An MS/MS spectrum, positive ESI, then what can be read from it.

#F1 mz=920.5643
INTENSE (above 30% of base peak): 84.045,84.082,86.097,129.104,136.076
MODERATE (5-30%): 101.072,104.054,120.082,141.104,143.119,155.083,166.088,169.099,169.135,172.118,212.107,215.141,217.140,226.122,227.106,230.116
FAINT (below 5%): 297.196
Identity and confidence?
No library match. Formula: undetermined. By mass alone: 120.082 C8H10N+, 101.072 C4H9N2O+, 86.097 C5H12N+, 84.082 C5H10N+, 84.045 C4H6NO+. Commonly read as 86.097 (leucine or isoleucine immonium), 84.082 (lysine or pipecolate immonium), 84.045 (glutamate or glutamine fragment), though other structures fit. It comes off at 4.5 min.

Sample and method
Instrument: Q Exactive
Preparation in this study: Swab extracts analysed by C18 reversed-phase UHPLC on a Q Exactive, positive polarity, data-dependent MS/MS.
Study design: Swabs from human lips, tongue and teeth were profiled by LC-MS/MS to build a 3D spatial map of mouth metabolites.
This injection: method: C18 RP-UHPLC, Q Exactive, positive mode; run type: standard
Data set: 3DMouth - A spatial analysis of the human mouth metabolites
Tags: Human, Swab, Mouth, Teeth
